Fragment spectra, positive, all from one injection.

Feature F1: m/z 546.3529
> 30 %:
184.074, 341.301, 487.278 [C23H45NaO7P+ loss of C3H9N]
5–30 %:
104.108 [C5H14NO+], 146.981, 208.003, 488.279, 489.281, 544.280
≤ 5 %:
109.053, 133.084, 140.050, 195.004, 204.049, 291.219, 295.181, 301.143 [C11H26O7P+], 302.138, 319.196, 342.312, 443.241, 544.224
Annotation: A weak lead: LPC 18:0, C26H54NO7P, [M+Na]+. Eluted at 387 s.

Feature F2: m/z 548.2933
> 30 %:
184.073
5–30 %:
104.108 [C5H14NO+], 125.000, 195.004, 207.998 [C3H8NNaO6P+], 341.301, 443.247, 461.262 [C21H43NaO7P+ loss of C3H5NO2], 462.260, 487.273, 548.298 [precursor]
≤ 5 %:
120.962, 146.984, 176.995, 184.013, 185.078, 189.984, 258.113, 342.310, 367.316, 444.249, 488.282
Annotation: Best ion formula, uncertain: C24H48NNaO9P+. Class: Glycerophospholipids. Eluted at 391 s.

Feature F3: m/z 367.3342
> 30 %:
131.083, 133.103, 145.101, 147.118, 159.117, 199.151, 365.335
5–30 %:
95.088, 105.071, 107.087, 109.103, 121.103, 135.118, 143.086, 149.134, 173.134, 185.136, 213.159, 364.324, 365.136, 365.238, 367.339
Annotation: Best ion formula, uncertain: C27H43+. Some main peaks are unassigned, so the spectrum may be mixed. Eluted at 396 s.

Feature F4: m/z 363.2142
> 30 %:
237.146 [C9H21N2O5+ loss of C7H10O2], 363.213 [precursor]
5–30 %:
114.065, 126.060, 139.067, 175.069, 184.044, 184.076 [C12H10NO+ loss of C4H21NO6], 238.137, 238.157, 246.997, 261.105, 276.126, 277.142 [C11H21N2O6+ loss of C5H10O], 305.133 [C12H21N2O7+ loss of C4H10], 306.135, 321.173, 321.204 [C14H29N2O6+ loss of C2H2O], 322.175, 323.148, 361.199, 361.278
Annotation: Best ion formula, uncertain: C16H31N2O7+. This spectrum alone may not be enough to confirm it. Eluted at 401 s.

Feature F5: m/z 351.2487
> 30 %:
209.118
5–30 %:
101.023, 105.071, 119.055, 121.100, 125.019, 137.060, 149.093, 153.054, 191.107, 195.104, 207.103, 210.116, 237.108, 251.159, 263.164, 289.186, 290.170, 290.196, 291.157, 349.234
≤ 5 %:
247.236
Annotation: Ion formula C19H36NaO4+; adduct and structure open. This ion alone may not settle the call. Some main peaks are unassigned, so the spectrum may be mixed. Eluted at 402 s.

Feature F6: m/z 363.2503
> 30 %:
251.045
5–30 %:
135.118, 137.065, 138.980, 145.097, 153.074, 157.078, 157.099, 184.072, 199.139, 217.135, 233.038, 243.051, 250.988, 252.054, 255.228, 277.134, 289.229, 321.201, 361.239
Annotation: Best ion formula, uncertain: C20H36NaO4+. This scan alone may not settle the call. Some main peaks are unassigned, so the spectrum may be mixed. Eluted at 418 s.

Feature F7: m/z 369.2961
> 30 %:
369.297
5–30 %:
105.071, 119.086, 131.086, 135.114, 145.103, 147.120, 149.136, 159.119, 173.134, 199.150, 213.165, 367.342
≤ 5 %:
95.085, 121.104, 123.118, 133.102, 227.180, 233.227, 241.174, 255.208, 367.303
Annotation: Small ions: 145.103 C11H13+, 133.102 C10H13+, 131.086 C10H11+, 123.118 C9H15+, 119.086 C9H11+, 105.071 C8H9+. Eluted at 437 s.

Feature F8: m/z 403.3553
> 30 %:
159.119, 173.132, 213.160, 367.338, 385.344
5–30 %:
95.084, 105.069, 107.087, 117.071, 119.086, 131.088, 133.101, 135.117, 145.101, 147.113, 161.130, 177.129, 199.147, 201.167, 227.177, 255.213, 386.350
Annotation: Ion formula C27H47O2+; adduct and structure open. This scan alone may not settle the call. Eluted at 438 s.

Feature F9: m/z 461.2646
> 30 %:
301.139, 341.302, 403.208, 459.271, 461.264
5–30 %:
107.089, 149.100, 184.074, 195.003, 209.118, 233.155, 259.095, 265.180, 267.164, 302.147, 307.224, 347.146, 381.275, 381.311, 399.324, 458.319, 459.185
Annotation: Ion formula C21H43NaO7P+; adduct and structure open. This scan alone may not settle the call. Eluted at 441 s.

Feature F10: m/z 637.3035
> 30 %:
337.022, 393.083, 525.179 [C25H35O8P2+ loss of C8H16], 581.241 [C29H43O8P2+ loss of C4H8], 582.243
5–30 %:
147.117 [C11H15+], 239.047 [C11H12O4P+], 394.088, 469.116 [C21H27O8P2+ loss of C12H24], 526.182, 583.247, 637.304 [precursor]
≤ 5 %:
148.122, 189.165, 227.044, 283.108, 295.109, 338.027, 355.032, 449.144, 470.118, 527.183
Annotation: Best ion formula, uncertain: C33H51O8P2+. Eluted at 450 s.
Structure candidates for C33H50O8P2 [M+H]+, most likely first: CC(C)(C)c1ccc(OP2(=O)OCC3(CO2)COP(=O)(Oc2ccc(C(C)(C)C)cc2C(C)(C)C)OC3)c(C(C)(C)C)c1 0.47 | other 0.53

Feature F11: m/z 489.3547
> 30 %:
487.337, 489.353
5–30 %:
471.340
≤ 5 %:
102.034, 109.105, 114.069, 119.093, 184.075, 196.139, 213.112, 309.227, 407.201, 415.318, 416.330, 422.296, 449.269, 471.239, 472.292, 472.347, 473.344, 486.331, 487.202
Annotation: Best ion formula, uncertain: C28H50NaO5+. This spectrum alone may not be enough to confirm it. Eluted at 453 s.

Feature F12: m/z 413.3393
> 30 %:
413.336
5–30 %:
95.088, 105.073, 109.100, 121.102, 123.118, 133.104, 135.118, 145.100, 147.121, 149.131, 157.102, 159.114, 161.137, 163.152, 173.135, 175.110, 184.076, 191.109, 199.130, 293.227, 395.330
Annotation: Precursor loses H2O to 395.330. Small ions: 157.102 C12H13+, 135.118 C10H15+, 123.118 C9H15+, 121.102 C9H13+. Eluted at 468 s.

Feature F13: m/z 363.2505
> 30 %:
149.023 [C8H5O3+]
5–30 %:
121.029 [C7H5O2+], 139.003, 148.988, 150.029, 167.031, 237.171, 251.123, 261.103, 361.268, 361.313, 363.249
≤ 5 %:
131.088, 133.101 [C10H13+], 137.132 [C10H17+], 147.128, 178.068, 185.054, 185.126, 271.227 [C16H31O3+ loss of C6H4O], 321.237, 361.151
Annotation: C22H35O4+; most likely C22H34O4 as [M+H]+. No structure assigned. Class: Benzene and substituted derivatives. Eluted at 470 s.
Structure candidates for C22H34O4 [M+H]+, most likely first: Diheptyl phthalate, CCCCCCCOC(=O)c1ccccc1C(=O)OCCCCCCC 0.07 | Diisoheptyl phthalate, CC(C)CCCCOC(=O)c1ccccc1C(=O)OCCCCC(C)C 0.03 | other 0.90

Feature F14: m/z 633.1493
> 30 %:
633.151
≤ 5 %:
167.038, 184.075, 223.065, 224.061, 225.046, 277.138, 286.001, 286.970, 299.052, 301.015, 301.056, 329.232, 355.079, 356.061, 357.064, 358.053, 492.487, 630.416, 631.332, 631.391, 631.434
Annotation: Likely siloxane background ion. This scan alone may not settle the call. Eluted at 488 s.

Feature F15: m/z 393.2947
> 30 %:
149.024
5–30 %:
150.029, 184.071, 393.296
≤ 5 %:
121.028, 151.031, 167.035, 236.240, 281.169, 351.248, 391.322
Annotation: C22H42NaO4+; most likely C22H42O4 as [M+Na]+. No structure assigned. Eluted at 493 s.

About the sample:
Source given for the study: animalia
Acquired on: maXis
Preparation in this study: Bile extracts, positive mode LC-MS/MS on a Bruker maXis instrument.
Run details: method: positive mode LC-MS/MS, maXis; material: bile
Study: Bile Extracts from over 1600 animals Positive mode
Tags: Bile Acids, Animals, Bile Salts
